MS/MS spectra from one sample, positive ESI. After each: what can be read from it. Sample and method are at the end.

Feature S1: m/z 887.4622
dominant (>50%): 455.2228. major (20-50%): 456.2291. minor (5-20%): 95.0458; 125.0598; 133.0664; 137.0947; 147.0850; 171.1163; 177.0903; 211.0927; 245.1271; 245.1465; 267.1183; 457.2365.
Best ion formula, uncertain: C42H72NaO18+. RT = 262 s.
Assigned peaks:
  267.1183 C21H15+
  211.0927 C9H16NaO4+
  177.0903 C11H13O2+
  171.1163 C13H15+
  125.0598 C7H9O2+
  95.0458 C4H8NaO+

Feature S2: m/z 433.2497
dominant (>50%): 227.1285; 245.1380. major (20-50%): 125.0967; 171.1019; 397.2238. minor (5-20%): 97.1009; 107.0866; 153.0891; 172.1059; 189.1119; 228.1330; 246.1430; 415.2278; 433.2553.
Reads as magnesium adduct ion (MgC18H39N3O5S+). RT = 263 s

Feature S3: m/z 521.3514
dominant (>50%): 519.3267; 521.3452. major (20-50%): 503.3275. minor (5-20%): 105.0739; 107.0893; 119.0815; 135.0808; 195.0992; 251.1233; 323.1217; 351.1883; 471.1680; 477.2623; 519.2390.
By mass alone: 135.0808 C9H11O+. RT = 271 s

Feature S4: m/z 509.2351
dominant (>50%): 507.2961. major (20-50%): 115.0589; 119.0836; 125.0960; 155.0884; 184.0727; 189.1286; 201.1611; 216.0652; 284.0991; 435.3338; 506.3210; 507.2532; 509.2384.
Unassigned. RT = 275 s

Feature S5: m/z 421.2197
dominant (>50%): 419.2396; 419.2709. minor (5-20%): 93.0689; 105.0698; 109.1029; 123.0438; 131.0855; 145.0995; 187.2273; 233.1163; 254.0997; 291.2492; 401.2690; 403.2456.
By mass alone: 131.0855 C10H11+, 105.0698 C8H9+. RT = 277 s

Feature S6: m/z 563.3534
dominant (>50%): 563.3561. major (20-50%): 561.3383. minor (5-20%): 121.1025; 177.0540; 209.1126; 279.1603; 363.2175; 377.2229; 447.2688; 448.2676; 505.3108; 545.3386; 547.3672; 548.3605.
Best ion formula, uncertain: C30H52NaO8+. A better scan would help confirm this. RT = 277 s

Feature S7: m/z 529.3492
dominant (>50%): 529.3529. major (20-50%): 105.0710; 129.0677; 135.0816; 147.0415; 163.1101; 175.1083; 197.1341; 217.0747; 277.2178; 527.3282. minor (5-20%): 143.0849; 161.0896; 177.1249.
Best ion formula, uncertain: C30H50NaO6+. A better scan would help confirm this. RT = 278 s

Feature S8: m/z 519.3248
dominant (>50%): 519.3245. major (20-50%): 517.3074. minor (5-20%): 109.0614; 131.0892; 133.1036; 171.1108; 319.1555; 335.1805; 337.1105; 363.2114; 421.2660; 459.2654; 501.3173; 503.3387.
Tentative formulas, best first: C29H47N2O4S+ (score 0.72, explains 71%). Under C29H47N2O4S+: assigned ions: 501.3173 C29H45N2O3S+, 459.2654 C26H39N2O3S+, 421.2660 C27H37N2S+, 363.2114 C20H31N2O2S+, 335.1805 C18H27N2O2S+, 133.1036 C7H17S+, 131.0892 C7H15S+, 109.0614 C2H9N2O3+. RT = 278 s

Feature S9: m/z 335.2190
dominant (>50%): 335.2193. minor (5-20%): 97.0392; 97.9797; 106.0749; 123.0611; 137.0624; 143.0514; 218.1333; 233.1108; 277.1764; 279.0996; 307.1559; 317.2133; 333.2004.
Best ion formula, uncertain: C18H32NaO4+. A better scan would help confirm this. RT = 280 s

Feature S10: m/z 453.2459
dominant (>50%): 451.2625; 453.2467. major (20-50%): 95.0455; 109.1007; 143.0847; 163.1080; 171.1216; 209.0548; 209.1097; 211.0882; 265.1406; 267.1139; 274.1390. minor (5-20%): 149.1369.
By mass alone: 143.0847 C11H11+, 109.1007 C8H13+. RT = 281 s

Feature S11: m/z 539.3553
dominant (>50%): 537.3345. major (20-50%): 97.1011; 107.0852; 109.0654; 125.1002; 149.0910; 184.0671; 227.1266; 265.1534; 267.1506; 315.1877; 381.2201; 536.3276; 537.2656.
Best ion formula, uncertain: C30H51O8+. A better scan would help confirm this. Some main peaks are unassigned, so the spectrum may be mixed. RT = 289 s

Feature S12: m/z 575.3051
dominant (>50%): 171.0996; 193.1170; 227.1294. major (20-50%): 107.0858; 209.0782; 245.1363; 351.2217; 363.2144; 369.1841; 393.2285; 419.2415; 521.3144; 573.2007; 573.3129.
Best ion formula, uncertain: C28H47O12+. A better scan would help confirm this. RT = 291 s

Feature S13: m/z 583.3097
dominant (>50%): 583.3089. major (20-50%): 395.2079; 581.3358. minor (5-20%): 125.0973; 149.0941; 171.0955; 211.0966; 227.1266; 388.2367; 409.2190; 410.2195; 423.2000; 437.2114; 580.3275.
Best ion formula, uncertain: C28H48NaO11+. This ion alone may not settle the call. RT = 292 s

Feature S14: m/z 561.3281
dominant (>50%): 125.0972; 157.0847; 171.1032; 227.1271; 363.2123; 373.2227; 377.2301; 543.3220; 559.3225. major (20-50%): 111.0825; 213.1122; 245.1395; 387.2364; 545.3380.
Best ion formula, uncertain: C28H49O11+. A better scan would help confirm this. RT = 293 s

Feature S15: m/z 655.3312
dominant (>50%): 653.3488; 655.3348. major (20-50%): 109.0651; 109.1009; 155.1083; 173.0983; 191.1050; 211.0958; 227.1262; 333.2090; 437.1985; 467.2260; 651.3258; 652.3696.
By mass alone: 109.1009 C8H13+, 109.0651 C7H9O+. RT = 294 s

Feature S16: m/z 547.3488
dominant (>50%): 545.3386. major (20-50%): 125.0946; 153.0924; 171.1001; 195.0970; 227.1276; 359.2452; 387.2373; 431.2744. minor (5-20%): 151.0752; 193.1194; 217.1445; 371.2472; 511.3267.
Losses from the precursor: 2 H2O to 511.3267. RT = 296 s

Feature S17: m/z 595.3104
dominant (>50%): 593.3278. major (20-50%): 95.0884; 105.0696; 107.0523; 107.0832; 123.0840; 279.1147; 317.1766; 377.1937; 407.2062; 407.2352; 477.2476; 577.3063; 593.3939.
By mass alone: 105.0696 C8H9+. RT = 296 s

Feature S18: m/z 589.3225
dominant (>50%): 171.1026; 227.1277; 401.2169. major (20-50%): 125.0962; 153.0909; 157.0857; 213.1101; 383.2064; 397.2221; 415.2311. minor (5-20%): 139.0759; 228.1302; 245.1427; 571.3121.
Best ion formula, uncertain: C29H49O12+. RT = 297 s.
Assigned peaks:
  571.3121 C29H47O11+ loss of H2O
  415.2311 C21H35O8+ loss of C8H14O4
  401.2169 C20H33O8+ loss of C9H16O4
  397.2221 C21H33O7+ loss of C8H16O5
  383.2064 C20H31O7+
  227.1277 C12H19O4+
  157.0857 C8H13O3+
  153.0909 C9H13O2+
  139.0759 C8H11O2+
  125.0962 C8H13O+

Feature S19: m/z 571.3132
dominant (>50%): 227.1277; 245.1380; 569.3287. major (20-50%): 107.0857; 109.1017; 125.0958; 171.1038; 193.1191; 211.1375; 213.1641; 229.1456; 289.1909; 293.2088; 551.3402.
Best ion formula, uncertain: C29H47O11+. This ion alone may not settle the call. RT = 297 s

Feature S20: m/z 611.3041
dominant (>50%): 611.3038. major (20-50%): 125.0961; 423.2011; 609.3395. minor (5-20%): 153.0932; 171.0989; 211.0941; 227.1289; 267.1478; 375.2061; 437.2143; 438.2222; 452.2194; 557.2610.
Best ion formula, uncertain: C29H48NaO12+. RT = 298 s.
Assigned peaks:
  611.3038 C29H48NaO12+ precursor
  227.1289 C12H19O4+
  211.0941 C9H16NaO4+
  171.0989 C7H16NaO3+
  125.0961 C8H13O+

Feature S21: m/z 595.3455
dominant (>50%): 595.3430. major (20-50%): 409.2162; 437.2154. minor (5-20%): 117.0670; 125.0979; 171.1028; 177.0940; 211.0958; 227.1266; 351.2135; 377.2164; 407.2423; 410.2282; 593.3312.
Best ion formula, uncertain: C30H52NaO10+. RT = 300 s

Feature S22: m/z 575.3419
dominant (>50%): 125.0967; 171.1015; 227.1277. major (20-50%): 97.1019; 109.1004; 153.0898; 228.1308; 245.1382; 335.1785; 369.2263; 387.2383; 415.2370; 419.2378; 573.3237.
Best ion formula, uncertain: C29H51O11+. A better scan would help confirm this. RT = 302 s

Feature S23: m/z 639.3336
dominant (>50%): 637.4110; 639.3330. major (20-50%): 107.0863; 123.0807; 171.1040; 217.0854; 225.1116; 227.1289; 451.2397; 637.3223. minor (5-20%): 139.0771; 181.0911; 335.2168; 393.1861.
By mass alone: 123.0807 C8H11O+, 107.0863 C8H11+. RT = 303 s

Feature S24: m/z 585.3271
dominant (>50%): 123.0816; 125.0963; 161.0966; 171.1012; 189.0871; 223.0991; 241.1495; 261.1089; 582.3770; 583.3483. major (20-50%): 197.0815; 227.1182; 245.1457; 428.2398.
Ion formula C30H49O11+; adduct and structure open. This ion alone may not settle the call. RT = 306 s

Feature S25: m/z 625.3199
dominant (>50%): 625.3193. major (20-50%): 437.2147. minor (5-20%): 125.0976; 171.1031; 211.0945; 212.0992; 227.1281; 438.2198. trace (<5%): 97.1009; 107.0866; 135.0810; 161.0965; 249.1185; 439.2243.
Best ion formula, uncertain: C30H50NaO12+. RT = 307 s.
Assigned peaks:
  625.3193 C30H50NaO12+ precursor
  227.1281 C12H19O4+
  211.0945 C9H16NaO4+
  161.0965 C11H13O+
  135.0810 C9H11O+
  97.1009 C7H13+

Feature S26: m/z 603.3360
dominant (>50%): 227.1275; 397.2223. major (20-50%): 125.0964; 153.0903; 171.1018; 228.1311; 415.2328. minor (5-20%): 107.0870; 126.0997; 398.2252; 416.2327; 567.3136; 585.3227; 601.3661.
Best ion formula, uncertain: C30H51O12+. RT = 307 s.
Assigned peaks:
  567.3136 C30H47O10+ loss of 2 H2O
  415.2328 C21H35O8+ loss of C9H16O4
  397.2223 C21H33O7+
  227.1275 C12H19O4+
  171.1018 C9H15O3+
  153.0903 C9H13O2+
  125.0964 C8H13O+

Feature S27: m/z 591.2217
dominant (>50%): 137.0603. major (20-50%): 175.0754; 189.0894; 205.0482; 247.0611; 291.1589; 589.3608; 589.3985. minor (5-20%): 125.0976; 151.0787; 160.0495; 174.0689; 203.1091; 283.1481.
Best ion formula, uncertain: C31H36NaO10+. A better scan would help confirm this. RT = 307 s.
Assigned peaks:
  291.1589 C17H23O4+
  283.1481 C22H19+
  247.0611 C13H11O5+
  189.0894 C10H14NaO2+
  175.0754 C11H11O2+
  160.0495 C8H9NaO2+•
  137.0603 C8H9O2+

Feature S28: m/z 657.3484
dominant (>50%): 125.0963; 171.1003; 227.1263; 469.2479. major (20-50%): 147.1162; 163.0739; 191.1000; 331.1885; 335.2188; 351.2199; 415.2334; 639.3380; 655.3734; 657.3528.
Losses from the precursor: H2O to 639.3380. By mass alone: 147.1162 C11H15+, 125.0963 C8H13O+. RT = 313 s

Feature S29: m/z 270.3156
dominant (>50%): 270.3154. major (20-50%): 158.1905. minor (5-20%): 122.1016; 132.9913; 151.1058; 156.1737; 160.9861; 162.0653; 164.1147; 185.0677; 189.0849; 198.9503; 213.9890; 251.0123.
Ion formula C18H40N+; adduct and structure open. RT = 314 s

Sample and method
Species named by the depositors: Homo sapiens
Acquired on: maXis
Preparation in this study: Swabs of laptop surface extracted and analysed by LC-MS/MS on a Bruker maXis instrument.
Study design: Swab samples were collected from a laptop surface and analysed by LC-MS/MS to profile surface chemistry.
Material: laptop surface swab
Setting: laptop surface
Study: laptop v3
Tags: Laptop
